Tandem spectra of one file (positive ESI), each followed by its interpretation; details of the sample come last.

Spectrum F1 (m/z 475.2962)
361.119 8
363.283 14
381.000 3
416.289 3
419.236 100 C24H36O4P+ (C4H8 lost)
429.246 2
433.816 31
434.808 5
445.307 4
451.818 6
452.941 2
457.208 19
458.165 6
459.020 2
466.240 3
Annotation: Ion formula probably C28H44O4P+. This scan alone may not settle the call. tR 7.3 min.
Candidates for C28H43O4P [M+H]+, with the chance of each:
  CC(C)(C)CC(C)(C)c1ccc(OP(=O)(O)Oc2ccc(C(C)(C)CC(C)(C)C)cc2)cc1 (15%)
  bis(2,4-ditert-butylphenyl) hydrogen phosphate, CC(C)(C)c1ccc(OP(=O)(O)Oc2ccc(C(C)(C)C)cc2C(C)(C)C)c(C(C)(C)C)c1 (7%)
  bis(4-octylphenyl) hydrogen phosphate, CCCCCCCCc1ccc(OP(=O)(O)Oc2ccc(CCCCCCCC)cc2)cc1 (3%)
  something else (75%)

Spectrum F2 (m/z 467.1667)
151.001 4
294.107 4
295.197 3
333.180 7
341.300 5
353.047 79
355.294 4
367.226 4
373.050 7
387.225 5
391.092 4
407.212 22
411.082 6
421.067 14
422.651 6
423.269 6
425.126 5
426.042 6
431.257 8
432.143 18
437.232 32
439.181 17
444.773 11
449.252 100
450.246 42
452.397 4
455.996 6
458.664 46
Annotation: Ion formula probably C24H28NaO8+. This scan alone may not settle the call. Some main peaks are unassigned, so the spectrum may be mixed. tR 7.4 min.

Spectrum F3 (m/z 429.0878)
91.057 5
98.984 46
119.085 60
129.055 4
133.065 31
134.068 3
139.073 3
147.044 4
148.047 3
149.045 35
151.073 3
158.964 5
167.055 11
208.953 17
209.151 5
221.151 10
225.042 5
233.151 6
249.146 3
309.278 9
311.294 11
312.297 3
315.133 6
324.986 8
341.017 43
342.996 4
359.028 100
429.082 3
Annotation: Likely siloxane background ion. tR 7.4 min.

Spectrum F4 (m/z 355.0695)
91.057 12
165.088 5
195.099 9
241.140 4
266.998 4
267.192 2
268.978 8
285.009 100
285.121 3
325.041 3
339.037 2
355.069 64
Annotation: Likely siloxane background ion. tR 7.5 min.

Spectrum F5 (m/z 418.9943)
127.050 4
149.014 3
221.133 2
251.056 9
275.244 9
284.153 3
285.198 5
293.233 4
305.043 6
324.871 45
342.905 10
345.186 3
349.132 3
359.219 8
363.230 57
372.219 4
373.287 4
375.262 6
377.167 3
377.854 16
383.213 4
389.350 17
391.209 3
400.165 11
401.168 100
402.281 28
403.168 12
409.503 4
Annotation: Likely inorganic or metal-containing ion. This scan alone may not settle the call. tR 7.5 min.

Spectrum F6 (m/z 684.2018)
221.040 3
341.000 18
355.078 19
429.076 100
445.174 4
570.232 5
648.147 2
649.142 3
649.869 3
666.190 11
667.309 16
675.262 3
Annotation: Likely siloxane background ion. This scan alone may not settle the call. tR 7.6 min.

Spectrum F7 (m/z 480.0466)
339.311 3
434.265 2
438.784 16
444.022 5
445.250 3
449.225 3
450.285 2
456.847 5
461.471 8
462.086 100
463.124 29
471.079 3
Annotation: Likely inorganic or metal-containing ion. This scan alone may not settle the call. tR 7.6 min.

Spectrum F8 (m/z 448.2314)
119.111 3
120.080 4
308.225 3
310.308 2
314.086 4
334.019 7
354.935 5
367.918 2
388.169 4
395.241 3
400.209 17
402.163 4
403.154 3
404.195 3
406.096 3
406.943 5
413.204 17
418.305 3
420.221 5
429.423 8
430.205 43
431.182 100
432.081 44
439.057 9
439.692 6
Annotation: Ion formula probably C24H34NO7+. Another ion of the same compound would help confirm this. Some main peaks are unassigned, so the spectrum may be mixed. tR 7.7 min.

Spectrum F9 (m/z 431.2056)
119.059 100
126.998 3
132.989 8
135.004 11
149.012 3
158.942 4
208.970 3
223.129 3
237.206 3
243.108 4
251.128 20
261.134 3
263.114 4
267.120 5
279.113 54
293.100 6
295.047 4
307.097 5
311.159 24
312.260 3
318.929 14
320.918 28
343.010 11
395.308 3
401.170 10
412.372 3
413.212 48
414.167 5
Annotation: Composition C24H31O7+; not identified further. This scan alone may not settle the call. Some main peaks are unassigned, so the spectrum may be mixed. tR 7.8 min.

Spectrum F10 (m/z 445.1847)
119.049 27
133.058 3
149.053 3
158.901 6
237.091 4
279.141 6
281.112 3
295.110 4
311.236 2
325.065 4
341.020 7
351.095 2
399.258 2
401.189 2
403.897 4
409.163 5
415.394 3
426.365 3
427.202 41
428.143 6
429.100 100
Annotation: Composition C24H29O8+; not identified further. This scan alone may not settle the call. Some main peaks are unassigned, so the spectrum may be mixed. tR 7.9 min.

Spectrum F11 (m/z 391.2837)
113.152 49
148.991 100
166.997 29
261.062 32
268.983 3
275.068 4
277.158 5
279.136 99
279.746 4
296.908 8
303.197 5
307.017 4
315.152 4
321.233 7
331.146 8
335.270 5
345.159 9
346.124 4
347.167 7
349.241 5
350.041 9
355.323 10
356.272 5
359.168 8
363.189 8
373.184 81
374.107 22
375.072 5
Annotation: Ion formula probably C24H39O4+. This scan alone may not settle the call. Some main peaks are unassigned, so the spectrum may be mixed. tR 7.9 min.

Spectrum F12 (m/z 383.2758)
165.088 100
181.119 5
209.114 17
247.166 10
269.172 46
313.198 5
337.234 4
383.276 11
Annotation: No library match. Candidate ion formulas, none certain: C20H40NaO5+ (score 0.09, explains 90%). tR 7.9 min.

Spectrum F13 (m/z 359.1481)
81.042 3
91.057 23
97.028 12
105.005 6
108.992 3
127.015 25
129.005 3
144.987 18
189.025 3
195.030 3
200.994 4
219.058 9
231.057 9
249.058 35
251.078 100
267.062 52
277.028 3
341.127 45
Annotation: Ion formula probably C20H23O6+. This scan alone may not settle the call. Some main peaks are unassigned, so the spectrum may be mixed. tR 8.1 min.

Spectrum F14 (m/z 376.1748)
91.054 100 C7H7+
105.033 10 C7H5O+
107.049 16 C7H7O+
111.044 8 C6H7O2+
129.054 28 C6H9O3+
144.006 4
147.065 64 C6H11O4+
149.170 4
176.058 4
191.106 17 C12H15O2+ (C8H11NO4 lost)
198.088 5
209.117 22 C12H17O3+ (C8H9NO3 lost)
254.045 5
287.138 23 C13H21NO6+•
333.113 7
339.248 9
340.074 11
340.253 13
357.218 6
Annotation: Ion formula probably C20H26NO6+. tR 8.1 min.

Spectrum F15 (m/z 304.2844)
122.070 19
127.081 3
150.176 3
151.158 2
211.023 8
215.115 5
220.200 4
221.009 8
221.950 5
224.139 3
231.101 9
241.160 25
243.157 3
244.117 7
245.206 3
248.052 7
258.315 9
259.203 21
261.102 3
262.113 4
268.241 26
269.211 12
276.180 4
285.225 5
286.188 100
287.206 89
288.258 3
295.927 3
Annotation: Composition C17H38NO3+; not identified further. This scan alone may not settle the call. Some main peaks are unassigned, so the spectrum may be mixed. tR 8.3 min.

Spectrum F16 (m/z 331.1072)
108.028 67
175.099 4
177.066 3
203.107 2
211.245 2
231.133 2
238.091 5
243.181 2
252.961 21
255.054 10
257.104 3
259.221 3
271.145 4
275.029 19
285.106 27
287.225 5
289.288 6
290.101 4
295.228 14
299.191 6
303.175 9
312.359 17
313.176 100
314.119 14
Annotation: Ion formula probably C20H15N2O3+. This scan alone may not settle the call. Some main peaks are unassigned, so the spectrum may be mixed. tR 8.4 min.

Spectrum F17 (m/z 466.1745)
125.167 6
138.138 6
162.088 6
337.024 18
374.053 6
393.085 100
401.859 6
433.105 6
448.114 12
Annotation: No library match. Candidate ion formulas, none certain: C28H24N3O4+ (score 0.20, explains 51%). tR 8.4 min.

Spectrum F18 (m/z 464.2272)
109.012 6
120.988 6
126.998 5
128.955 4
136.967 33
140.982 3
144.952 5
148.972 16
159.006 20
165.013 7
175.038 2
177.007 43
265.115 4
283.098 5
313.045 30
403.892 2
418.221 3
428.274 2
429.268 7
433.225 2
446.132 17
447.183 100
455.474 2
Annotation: Ion formula probably C24H34NO8+. This scan alone may not settle the call. Some main peaks are unassigned, so the spectrum may be mixed. tR 8.7 min.

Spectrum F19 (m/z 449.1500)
106.078 3
119.085 20 C9H11+
120.089 9
151.075 9 C9H11O2+
152.078 5
260.992 15 C5H11O8P2+ (C14H20 lost)
269.127 4
313.137 3
337.023 69 C11H15O8P2+ (C8H16 lost)
393.085 100 C15H23O8P2+ (C4H8 lost)
449.149 10 precursor
Annotation: Ion formula probably C19H31O8P2+. This scan alone may not settle the call. tR 8.8 min.
Candidates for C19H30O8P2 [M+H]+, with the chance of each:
  CC(C)(C)c1ccc(OP2(=O)OCC3(COP(=O)(O)OC3)CO2)c(C(C)(C)C)c1 (32%)
  something else (68%)

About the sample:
Source: Homo sapiens
Mass spectrometer: LTQ Orbitrap Velos
Preparation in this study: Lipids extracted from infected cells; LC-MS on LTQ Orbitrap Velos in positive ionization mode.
Run details: time: 60 h post-infection; method: lipidomics, positive ionization, LTQ Orbitrap Velos; dose: MOI 5; treatment: mock infection; strain: 2B4; material: cells
Data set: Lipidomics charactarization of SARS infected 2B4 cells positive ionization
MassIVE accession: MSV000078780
